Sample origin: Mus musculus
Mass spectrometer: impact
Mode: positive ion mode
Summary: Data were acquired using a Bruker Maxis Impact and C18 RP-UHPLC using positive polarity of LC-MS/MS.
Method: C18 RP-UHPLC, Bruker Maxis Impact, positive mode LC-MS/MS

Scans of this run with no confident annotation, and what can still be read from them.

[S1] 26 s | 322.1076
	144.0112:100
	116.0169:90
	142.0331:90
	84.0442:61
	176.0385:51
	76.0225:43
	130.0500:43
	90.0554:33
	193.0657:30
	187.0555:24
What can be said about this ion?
Tentatively COC(=O)CNC(=O)C(CS)NC(=O)CCC(N)C(=O)O or a related isomer (C11H19N3O6S, [M+H]+). Class: Carboxylic acids and derivatives. Estimated probability 0.56.
Possible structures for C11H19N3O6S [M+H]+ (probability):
- COC(=O)CNC(=O)C(CS)NC(=O)CCC(N)C(=O)O (0.56)
- none of these (0.44)
Peak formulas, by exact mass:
- 76.0225 C2H6NS+
- 84.0442 C4H6NO+
- 90.0554 C3H8NO2+
- 116.0169 C4H6NOS+
- 130.0500 C5H8NO3+
- 142.0331 C6H8NOS+
- 144.0112 C5H6NO2S+
- 176.0385 C6H10NO3S+

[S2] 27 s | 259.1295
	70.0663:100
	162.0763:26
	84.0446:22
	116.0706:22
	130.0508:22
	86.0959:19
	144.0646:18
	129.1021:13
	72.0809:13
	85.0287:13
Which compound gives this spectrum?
Ion C11H19N2O5+, likely [M+H]+ of C11H18N2O5; structure open. Class: Carboxylic acids and derivatives. Estimated probability 0.97.
Peak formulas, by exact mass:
- 72.0809 C4H10N+
- 84.0446 C4H6NO+
- 85.0287 C4H5O2+
- 86.0959 C5H12N+
- 116.0706 C5H10NO2+
- 129.1021 C6H13N2O+
- 130.0508 C5H8NO3+
- 162.0763 C6H12NO4+

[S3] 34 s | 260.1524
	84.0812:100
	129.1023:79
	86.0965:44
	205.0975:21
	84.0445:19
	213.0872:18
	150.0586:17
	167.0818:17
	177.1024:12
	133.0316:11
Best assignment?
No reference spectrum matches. No formula scored well. Fragments with one fitting formula: 129.1023 C6H13N2O+, 86.0965 C5H12N+, 84.0812 C5H10N+, 84.0445 C4H6NO+. Commonly read as 86.0965 (leucine or isoleucine immonium), 84.0812 (lysine or pipecolate immonium), 84.0445 (glutamate or glutamine fragment), though other structures fit.

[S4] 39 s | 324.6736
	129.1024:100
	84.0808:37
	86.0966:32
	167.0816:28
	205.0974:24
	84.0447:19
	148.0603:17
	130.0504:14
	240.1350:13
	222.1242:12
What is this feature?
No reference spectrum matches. No formula scored well. Fragments with one fitting formula: 86.0966 C5H12N+, 84.0808 C5H10N+, 84.0447 C4H6NO+. Commonly read as 86.0966 (leucine or isoleucine immonium), 84.0808 (lysine or pipecolate immonium), 84.0447 (glutamate or glutamine fragment), though other structures fit.

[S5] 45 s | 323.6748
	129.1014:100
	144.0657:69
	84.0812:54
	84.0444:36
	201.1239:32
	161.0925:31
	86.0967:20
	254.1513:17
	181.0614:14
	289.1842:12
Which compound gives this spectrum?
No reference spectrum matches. No formula scored well. Fragments with one fitting formula: 86.0967 C5H12N+, 84.0812 C5H10N+, 84.0444 C4H6NO+. Commonly read as 86.0967 (leucine or isoleucine immonium), 84.0812 (lysine or pipecolate immonium), 84.0444 (glutamate or glutamine fragment), though other structures fit.

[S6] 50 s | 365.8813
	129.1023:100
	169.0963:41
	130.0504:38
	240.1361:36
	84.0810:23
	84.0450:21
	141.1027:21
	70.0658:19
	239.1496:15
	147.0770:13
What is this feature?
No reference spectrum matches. No formula scored well. Fragments with one fitting formula: 147.0770 C5H11N2O3+, 141.1027 C7H13N2O+, 130.0504 C5H8NO3+, 129.1023 C6H13N2O+, 84.0810 C5H10N+, 84.0450 C4H6NO+, 70.0658 C4H8N+. Commonly read as 84.0810 (lysine or pipecolate immonium), 84.0450 (glutamate or glutamine fragment), 70.0658 (proline immonium), though other structures fit.

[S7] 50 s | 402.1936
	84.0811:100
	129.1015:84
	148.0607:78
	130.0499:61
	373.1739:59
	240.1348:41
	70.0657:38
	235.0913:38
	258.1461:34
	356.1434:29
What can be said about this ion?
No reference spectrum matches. No formula scored well. Fragments with one fitting formula: 148.0607 C5H10NO4+, 130.0499 C5H8NO3+, 84.0811 C5H10N+, 70.0657 C4H8N+. Commonly read as 84.0811 (lysine or pipecolate immonium), 70.0657 (proline immonium), though other structures fit.

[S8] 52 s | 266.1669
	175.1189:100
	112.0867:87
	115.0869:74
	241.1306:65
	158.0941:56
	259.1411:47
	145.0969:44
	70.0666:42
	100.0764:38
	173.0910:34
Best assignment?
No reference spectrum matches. No formula scored well. Fragments with one fitting formula: 112.0867 C5H10N3+.

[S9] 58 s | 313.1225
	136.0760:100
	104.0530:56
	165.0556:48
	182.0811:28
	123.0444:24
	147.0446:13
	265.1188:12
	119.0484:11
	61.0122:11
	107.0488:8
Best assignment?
[M+H]+ of C14H20N2O4S; probably Methionyl-tyrosine, CSCCC(N)C(=O)NC(Cc1ccc(O)cc1)C(=O)O or a near isomer. Class: Carboxylic acids and derivatives. Estimated probability 0.76.
Possible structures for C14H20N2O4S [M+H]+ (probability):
- Methionyl-tyrosine, CSCCC(N)C(=O)NC(Cc1ccc(O)cc1)C(=O)O (0.76)
- none of these (0.24)
Peak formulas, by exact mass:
- 104.0530 C4H10NS+
- 107.0488 C7H7O+
- 119.0484 C8H7O+
- 123.0444 C7H7O2+
- 136.0760 C8H10NO+
- 147.0446 C9H7O2+
- 165.0556 C9H9O3+
- 182.0811 C9H12NO3+
- 265.1188 C13H17N2O4+

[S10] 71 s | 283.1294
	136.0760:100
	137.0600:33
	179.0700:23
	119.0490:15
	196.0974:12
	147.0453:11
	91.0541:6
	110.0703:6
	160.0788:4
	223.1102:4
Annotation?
Ion C13H19N2O5+, likely [M+H]+ of C13H18N2O5; structure open. Class: Carboxylic acids and derivatives. Estimated probability 0.80.
Peak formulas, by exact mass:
- 91.0541 C7H7+
- 119.0490 C8H7O+
- 136.0760 C8H10NO+
- 137.0600 C8H9O2+
- 179.0700 C10H11O3+
- 196.0974 C10H14NO3+

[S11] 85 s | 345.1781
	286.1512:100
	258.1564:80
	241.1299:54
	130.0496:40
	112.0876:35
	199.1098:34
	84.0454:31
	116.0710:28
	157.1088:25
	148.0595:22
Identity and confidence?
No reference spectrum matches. No formula scored well. Fragments with one fitting formula: 157.1088 C6H13N4O+, 130.0496 C5H8NO3+, 116.0710 C5H10NO2+.

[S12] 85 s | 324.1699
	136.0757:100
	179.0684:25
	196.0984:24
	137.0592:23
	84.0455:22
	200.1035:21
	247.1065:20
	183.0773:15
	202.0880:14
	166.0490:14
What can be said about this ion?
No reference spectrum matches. No formula scored well. Fragments with one fitting formula: 136.0757 C8H10NO+. Commonly read as 136.0757 (tyrosine immonium), though other structures fit.

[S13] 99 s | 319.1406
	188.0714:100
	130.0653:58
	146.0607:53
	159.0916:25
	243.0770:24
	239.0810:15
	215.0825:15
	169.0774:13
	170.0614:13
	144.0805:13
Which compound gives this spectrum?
[M+H]+ of C15H18N4O4; probably Asn-Trp, NC(=O)CC(N)C(=O)NC(Cc1c[nH]c2ccccc12)C(=O)O or a near isomer. Class: Carboxylic acids and derivatives. Estimated probability 0.73.
Possible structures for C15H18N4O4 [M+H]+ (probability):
- Asn-Trp, NC(=O)CC(N)C(=O)NC(Cc1c[nH]c2ccccc12)C(=O)O (0.73)
- none of these (0.27)
Peak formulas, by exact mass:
- 130.0653 C9H8N+
- 144.0805 C10H10N+
- 146.0607 C9H8NO+
- 159.0916 C10H11N2+
- 188.0714 C11H10NO2+
- 215.0825 C12H11N2O2+
- 239.0810 C14H11N2O2+
- 243.0770 C13H11N2O3+

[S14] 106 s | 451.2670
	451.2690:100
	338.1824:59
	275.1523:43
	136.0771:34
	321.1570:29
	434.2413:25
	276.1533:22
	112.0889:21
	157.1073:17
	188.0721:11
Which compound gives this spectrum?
Tentatively Arg-Tyr-Ile, CCC(C)C(NC(=O)C(Cc1ccc(O)cc1)NC(=O)C(N)CCCN=C(N)N)C(=O)O or a related isomer (C21H34N6O5, [M+H]+). Class: Polypeptides. Estimated probability 0.52.
Possible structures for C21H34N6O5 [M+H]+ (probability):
- Arg-Tyr-Ile, CCC(C)C(NC(=O)C(Cc1ccc(O)cc1)NC(=O)C(N)CCCN=C(N)N)C(=O)O (0.05)
- Arg-Tyr-Leu, CC(C)CC(NC(=O)C(Cc1ccc(O)cc1)NC(=O)C(N)CCCN=C(N)N)C(=O)O (0.05)
- none of these (0.90)
Peak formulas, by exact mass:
- 275.1523 C16H21NO3+•
- 321.1570 C15H21N4O4+
- 338.1824 C15H24N5O4+
- 434.2413 C21H32N5O5+
- 451.2690 precursor

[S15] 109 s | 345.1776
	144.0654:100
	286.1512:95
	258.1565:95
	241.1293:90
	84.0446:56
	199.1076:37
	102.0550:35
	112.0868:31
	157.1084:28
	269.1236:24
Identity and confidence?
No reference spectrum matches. No formula scored well. Fragments with one fitting formula: 157.1084 C6H13N4O+, 144.0654 C6H10NO3+, 112.0868 C5H10N3+, 102.0550 C4H8NO2+, 84.0446 C4H6NO+. Commonly read as 84.0446 (glutamate or glutamine fragment), though other structures fit.

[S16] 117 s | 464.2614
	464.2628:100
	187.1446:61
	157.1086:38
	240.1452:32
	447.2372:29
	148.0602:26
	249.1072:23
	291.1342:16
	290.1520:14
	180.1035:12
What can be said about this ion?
Tentative composition C21H34N7O5+. This scan alone may not settle the call. Estimated probability 0.72.
Peak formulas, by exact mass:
- 148.0602 C5H10NO4+
- 157.1086 C6H13N4O+
- 187.1446 C9H19N2O2+
- 240.1452 C10H18N5O2+
- 291.1342 C15H19N2O4+
- 447.2372 C21H31N6O5+
- 464.2628 precursor

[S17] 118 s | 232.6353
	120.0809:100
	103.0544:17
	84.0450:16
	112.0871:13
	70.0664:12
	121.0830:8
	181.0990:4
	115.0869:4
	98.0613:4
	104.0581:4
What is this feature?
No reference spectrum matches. No formula scored well.

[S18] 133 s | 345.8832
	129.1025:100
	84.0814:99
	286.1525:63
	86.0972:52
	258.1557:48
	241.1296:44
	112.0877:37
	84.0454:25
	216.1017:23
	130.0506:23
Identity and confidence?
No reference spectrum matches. No formula scored well. Fragments with one fitting formula: 130.0506 C5H8NO3+, 129.1025 C6H13N2O+, 84.0814 C5H10N+. Commonly read as 84.0814 (lysine or pipecolate immonium), though other structures fit.

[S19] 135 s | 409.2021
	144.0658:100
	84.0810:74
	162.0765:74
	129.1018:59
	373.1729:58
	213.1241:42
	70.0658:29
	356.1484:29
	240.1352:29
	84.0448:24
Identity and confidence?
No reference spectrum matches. No formula scored well. Fragments with one fitting formula: 162.0765 C6H12NO4+, 144.0658 C6H10NO3+, 84.0810 C5H10N+, 84.0448 C4H6NO+. Commonly read as 84.0810 (lysine or pipecolate immonium), 84.0448 (glutamate or glutamine fragment), though other structures fit.

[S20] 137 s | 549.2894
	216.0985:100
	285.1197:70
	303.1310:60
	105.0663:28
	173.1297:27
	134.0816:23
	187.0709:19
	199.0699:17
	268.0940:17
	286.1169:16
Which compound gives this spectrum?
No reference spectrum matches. No formula scored well. Fragments with one fitting formula: 134.0816 C5H12NO3+, 105.0663 C3H9N2O2+.

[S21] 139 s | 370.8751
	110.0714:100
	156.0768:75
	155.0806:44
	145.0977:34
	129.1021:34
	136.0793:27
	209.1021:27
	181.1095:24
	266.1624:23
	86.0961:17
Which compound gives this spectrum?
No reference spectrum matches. No formula scored well. Fragments with one fitting formula: 156.0768 C6H10N3O2+, 145.0977 C6H13N2O2+, 129.1021 C6H13N2O+, 110.0714 C5H8N3+, 86.0961 C5H12N+. Commonly read as 110.0714 (histidine immonium), 86.0961 (leucine or isoleucine immonium), though other structures fit.

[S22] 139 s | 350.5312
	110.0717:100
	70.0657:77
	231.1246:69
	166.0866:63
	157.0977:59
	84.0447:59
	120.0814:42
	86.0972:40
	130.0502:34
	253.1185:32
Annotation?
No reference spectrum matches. No formula scored well. Fragments with one fitting formula: 130.0502 C5H8NO3+, 110.0717 C5H8N3+, 84.0447 C4H6NO+, 70.0657 C4H8N+. Commonly read as 110.0717 (histidine immonium), 84.0447 (glutamate or glutamine fragment), 70.0657 (proline immonium), though other structures fit.

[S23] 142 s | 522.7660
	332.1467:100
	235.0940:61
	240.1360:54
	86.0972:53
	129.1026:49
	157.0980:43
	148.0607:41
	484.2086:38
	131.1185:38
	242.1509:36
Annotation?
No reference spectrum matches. No formula scored well. Fragments with one fitting formula: 148.0607 C5H10NO4+, 131.1185 C6H15N2O+, 129.1026 C6H13N2O+.

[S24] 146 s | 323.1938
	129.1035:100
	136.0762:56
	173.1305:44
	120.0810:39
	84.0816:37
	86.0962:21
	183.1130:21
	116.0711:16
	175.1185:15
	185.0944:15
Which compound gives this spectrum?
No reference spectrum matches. No formula scored well. Fragments with one fitting formula: 116.0711 C5H10NO2+, 86.0962 C5H12N+. Commonly read as 86.0962 (leucine or isoleucine immonium), though other structures fit.

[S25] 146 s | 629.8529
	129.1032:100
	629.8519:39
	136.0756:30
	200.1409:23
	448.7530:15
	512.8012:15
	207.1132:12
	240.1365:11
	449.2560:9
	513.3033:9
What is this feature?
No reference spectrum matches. No formula scored well. Fragments with one fitting formula: 136.0756 C8H10NO+. Commonly read as 136.0756 (tyrosine immonium), though other structures fit.

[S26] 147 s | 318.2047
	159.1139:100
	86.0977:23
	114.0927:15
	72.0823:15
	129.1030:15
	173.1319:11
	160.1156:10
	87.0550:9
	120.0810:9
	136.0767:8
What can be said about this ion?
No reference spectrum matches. No formula scored well. Fragments with one fitting formula: 87.0550 C3H7N2O+.

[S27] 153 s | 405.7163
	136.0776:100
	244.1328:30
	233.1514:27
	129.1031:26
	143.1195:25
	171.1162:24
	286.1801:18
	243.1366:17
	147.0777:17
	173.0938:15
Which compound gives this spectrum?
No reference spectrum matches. No formula scored well.

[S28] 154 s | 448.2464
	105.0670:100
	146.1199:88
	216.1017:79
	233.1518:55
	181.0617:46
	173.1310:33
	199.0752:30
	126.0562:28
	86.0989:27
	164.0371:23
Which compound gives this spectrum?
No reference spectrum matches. No formula scored well.

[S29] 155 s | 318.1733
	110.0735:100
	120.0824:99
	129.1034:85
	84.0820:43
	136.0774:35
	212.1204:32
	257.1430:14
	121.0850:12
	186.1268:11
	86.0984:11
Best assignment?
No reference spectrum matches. No formula scored well.

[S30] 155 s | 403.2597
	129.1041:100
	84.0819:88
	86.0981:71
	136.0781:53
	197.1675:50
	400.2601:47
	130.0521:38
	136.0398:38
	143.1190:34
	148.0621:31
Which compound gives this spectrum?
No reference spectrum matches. No formula scored well. Fragments with one fitting formula: 148.0621 C6H6N5+.
